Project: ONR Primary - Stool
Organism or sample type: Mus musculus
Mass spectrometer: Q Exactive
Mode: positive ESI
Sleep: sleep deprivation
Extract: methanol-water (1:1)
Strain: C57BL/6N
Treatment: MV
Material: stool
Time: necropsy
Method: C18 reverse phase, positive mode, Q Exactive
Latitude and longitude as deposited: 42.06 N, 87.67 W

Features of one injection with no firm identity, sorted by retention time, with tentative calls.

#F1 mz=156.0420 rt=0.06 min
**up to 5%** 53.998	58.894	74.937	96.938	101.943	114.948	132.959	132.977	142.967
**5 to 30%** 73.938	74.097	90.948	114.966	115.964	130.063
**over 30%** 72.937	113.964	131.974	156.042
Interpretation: Likely inorganic or metal-containing ion. A better scan would help confirm this.

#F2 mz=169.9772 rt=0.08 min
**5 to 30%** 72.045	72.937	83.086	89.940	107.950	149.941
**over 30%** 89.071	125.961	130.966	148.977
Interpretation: Likely inorganic or metal-containing ion.

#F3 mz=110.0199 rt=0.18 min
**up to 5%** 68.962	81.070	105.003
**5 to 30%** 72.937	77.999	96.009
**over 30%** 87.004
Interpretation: Probably not a sample metabolite as such: magnesium adduct ion, MgC2H4N3O+.

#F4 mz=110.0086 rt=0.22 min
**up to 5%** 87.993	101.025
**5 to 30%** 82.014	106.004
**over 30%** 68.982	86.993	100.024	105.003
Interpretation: Probably not a sample metabolite as such: magnesium adduct ion, MgC3H4NO2+.

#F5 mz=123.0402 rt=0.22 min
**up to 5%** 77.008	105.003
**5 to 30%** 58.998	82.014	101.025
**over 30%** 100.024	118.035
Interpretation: Probably not a sample metabolite as such: magnesium adduct ion, MgC4H7N2O+.

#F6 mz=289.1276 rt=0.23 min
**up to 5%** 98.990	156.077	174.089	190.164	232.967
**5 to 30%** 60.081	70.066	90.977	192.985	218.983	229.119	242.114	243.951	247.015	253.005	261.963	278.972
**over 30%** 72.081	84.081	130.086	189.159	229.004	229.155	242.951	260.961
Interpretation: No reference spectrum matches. No confident formula. Fragments with one fitting formula: 130.086 C6H12NO2+, 84.081 C5H10N+, 72.081 C4H10N+, 70.066 C4H8N+, 60.081 C3H10N+.

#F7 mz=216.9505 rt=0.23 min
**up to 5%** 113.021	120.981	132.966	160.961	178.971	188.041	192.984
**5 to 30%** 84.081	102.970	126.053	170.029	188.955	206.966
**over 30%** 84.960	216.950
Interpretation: Likely inorganic or metal-containing ion.

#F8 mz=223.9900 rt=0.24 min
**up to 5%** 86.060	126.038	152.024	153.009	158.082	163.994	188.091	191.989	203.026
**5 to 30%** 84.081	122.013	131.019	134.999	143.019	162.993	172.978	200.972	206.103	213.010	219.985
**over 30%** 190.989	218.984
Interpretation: Likely metal adduct ion.

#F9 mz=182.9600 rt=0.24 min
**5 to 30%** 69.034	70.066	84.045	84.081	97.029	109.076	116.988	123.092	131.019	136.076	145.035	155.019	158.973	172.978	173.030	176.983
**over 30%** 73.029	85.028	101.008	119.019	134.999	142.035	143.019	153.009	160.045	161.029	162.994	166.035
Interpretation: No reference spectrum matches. No confident formula.

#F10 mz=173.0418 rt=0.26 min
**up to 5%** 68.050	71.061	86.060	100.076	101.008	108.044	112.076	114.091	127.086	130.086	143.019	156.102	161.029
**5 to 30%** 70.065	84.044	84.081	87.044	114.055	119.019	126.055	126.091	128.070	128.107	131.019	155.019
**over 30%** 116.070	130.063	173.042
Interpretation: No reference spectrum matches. No confident formula. Fragments with one fitting formula: 108.044 C6H6NO+, 87.044 C4H7O2+, 68.050 C4H6N+.

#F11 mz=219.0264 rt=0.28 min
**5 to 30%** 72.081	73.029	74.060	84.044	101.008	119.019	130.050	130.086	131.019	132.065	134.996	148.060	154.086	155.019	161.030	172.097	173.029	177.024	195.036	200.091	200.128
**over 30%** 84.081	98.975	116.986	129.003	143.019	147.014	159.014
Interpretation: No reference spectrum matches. No confident formula. Fragments with one fitting formula: 130.050 C5H8NO3+, 84.044 C4H6NO+, 74.060 C3H8NO+, 73.029 C3H5O2+.

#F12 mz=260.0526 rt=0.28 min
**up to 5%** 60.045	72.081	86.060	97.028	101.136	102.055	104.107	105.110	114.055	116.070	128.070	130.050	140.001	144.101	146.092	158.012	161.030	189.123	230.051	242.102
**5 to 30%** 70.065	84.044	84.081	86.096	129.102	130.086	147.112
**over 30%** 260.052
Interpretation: Likely formula C8H15NO6 ([M+K]+, ion C8H15KNO6+). This ion alone may not settle the call.
Peak formulas, by exact mass: 60.045 C2H6NO+; 70.065 C4H8N+; 72.081 C4H10N+; 84.044 C4H6NO+; 84.081 C5H10N+; 86.060 C4H8NO+; 86.096 C5H12N+; 97.028 C5H5O2+; 102.055 C4H8NO2+; 104.107 C5H14NO+; 114.055 C5H8NO2+; 116.070 C5H10NO2+; 128.070 C6H10NO2+; 130.050 C5H8NO3+; 130.086 C6H12NO2+; 260.052 C8H15KNO6+ (precursor)

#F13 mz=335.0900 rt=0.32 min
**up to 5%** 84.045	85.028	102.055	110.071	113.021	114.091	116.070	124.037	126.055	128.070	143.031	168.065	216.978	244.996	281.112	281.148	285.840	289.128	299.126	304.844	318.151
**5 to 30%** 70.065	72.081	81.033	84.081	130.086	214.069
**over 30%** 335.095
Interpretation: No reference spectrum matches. No confident formula. Fragments with one fitting formula: 130.086 C6H12NO2+, 126.055 C6H8NO2+, 116.070 C5H10NO2+, 114.091 C6H12NO+, 110.071 C5H8N3+, 102.055 C4H8NO2+, 85.028 C4H5O2+, 84.081 C5H10N+, 84.045 C4H6NO+, 81.033 C5H5O+, 72.081 C4H10N+, 70.065 C4H8N+.

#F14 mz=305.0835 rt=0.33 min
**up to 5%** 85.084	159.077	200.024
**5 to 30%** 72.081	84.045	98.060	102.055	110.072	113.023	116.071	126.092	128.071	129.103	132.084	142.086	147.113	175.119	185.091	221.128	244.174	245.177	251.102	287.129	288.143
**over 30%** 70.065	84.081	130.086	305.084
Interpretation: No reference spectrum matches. No confident formula. Fragments with one fitting formula: 113.023 C5H5O3+, 102.055 C4H8NO2+, 98.060 C5H8NO+, 84.081 C5H10N+, 84.045 C4H6NO+, 72.081 C4H10N+, 70.065 C4H8N+.

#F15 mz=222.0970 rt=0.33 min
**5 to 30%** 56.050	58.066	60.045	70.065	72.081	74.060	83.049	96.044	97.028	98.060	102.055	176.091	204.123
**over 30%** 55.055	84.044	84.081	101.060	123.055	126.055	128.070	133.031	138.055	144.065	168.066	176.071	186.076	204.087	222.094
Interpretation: [M+H]+ of C8H15NO6; a weak lead is N-acetylglucosamine, CC(=O)NC1C(O)OC(CO)C(O)C1O or something close to it. Likely class: Organooxygen compounds.
Peak formulas, by exact mass: 55.055 C4H7+; 56.050 C3H6N+; 58.066 C3H8N+; 60.045 C2H6NO+; 70.065 C4H8N+; 72.081 C4H10N+; 74.060 C3H8NO+; 83.049 C5H7O+; 84.044 C4H6NO+; 84.081 C5H10N+; 96.044 C5H6NO+; 97.028 C5H5O2+; 98.060 C5H8NO+; 101.060 C5H9O2+; 102.055 C4H8NO2+; 126.055 C6H8NO2+ (C2H8O4 lost); 128.070 C6H10NO2+ (C2H6O4 lost); 138.055 C7H8NO2+ (CH8O4 lost); 144.065 C6H10NO3+ (C2H6O3 lost); 168.066 C8H10NO3+ (3 H2O lost); 176.091 C7H14NO4+ (CH2O2 lost); 186.076 C8H12NO4+ (2 H2O lost); 204.087 C8H14NO5+ (H2O lost)
Possible structures for C8H15NO6 [M+H]+ (probability): N-Acetyl-D-Mannosamine, CC(=O)NC(C=O)C(O)C(O)C(O)CO, p=0.11; N-acetylglucosamine, CC(=O)NC1C(O)OC(CO)C(O)C1O, p=0.10; CN(C=O)C1C(O)OC(CO)C(O)C1O, p=0.07; other, p=0.72

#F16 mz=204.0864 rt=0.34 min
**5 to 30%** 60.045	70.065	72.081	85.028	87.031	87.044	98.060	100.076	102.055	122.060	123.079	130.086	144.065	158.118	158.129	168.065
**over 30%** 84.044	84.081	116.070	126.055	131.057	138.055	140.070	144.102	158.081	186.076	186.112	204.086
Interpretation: Composition C8H14NO5+; not identified further.
Peak formulas, by exact mass: 60.045 C2H6NO+; 70.065 C4H8N+; 72.081 C4H10N+; 84.044 C4H6NO+; 84.081 C5H10N+; 85.028 C4H5O2+; 87.044 C4H7O2+; 98.060 C5H8NO+; 100.076 C5H10NO+; 102.055 C4H8NO2+; 116.070 C5H10NO2+ (C3H4O3 lost); 122.060 C7H8NO+ (CH6O4 lost); 126.055 C6H8NO2+ (C2H6O3 lost); 130.086 C6H12NO2+ (C2H2O3 lost); 138.055 C7H8NO2+ (CH6O3 lost); 140.070 C7H10NO2+ (CH2O2 + H2O lost); 144.065 C6H10NO3+ (C2H4O2 lost); 158.081 C7H12NO3+ (CH2O2 lost); 168.065 C8H10NO3+ (2 H2O lost); 186.076 C8H12NO4+ (H2O lost); 204.086 C8H14NO5+ (precursor)

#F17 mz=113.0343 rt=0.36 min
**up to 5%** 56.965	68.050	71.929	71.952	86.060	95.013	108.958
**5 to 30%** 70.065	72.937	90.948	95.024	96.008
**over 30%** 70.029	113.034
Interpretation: [M+H]+ of C4H4N2O2, probably Uracil, O=c1cc[nH]c(=O)[nH]1. Likely class: Diazines.
Peak formulas, by exact mass: 70.029 C3H4NO+ (HNCO lost); 95.024 C4H3N2O+ (H2O lost); 96.008 C4H2NO2+ (NH3 lost); 113.034 C4H5N2O2+ (precursor)
Possible structures for C4H4N2O2 [M+H]+ (probability): Uracil, O=c1cc[nH]c(=O)[nH]1, p=0.79; other, p=0.21

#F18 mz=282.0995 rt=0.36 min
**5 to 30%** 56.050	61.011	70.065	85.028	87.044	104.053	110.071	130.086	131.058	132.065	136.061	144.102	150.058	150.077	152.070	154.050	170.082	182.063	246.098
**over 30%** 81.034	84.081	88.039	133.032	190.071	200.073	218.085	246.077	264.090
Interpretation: Ion formula probably C10H20NO6S+.
Peak formulas, by exact mass: 56.050 C3H6N+; 61.011 C2H5S+; 70.065 C4H8N+; 81.034 C5H5O+; 84.081 C5H10N+; 85.028 C4H5O2+; 87.044 C4H7O2+; 88.039 C3H6NO2+; 104.053 C4H10NS+; 130.086 C6H12NO2+; 132.065 C5H10NO3+; 133.032 C5H9O2S+; 144.102 C7H14NO2+; 150.058 C5H12NO2S+; 150.077 C5H12NO4+; 152.070 C8H10NO2+; 154.050 C7H8NO3+; 182.063 C9H12NOS+; 190.071 C7H12NO5+ (C3H8OS lost); 200.073 C9H14NO2S+ (CH6O4 lost); 218.085 C9H16NO3S+ (CH2O2 + H2O lost); 246.098 C10H16NO6+ (H4S lost); 264.090 C10H18NO5S+ (H2O lost)

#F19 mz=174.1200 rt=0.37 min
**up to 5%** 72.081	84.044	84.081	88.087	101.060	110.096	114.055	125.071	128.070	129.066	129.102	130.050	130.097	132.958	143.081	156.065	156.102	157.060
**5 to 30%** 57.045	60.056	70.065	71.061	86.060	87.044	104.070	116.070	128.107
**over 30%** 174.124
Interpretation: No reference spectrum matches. No confident formula.
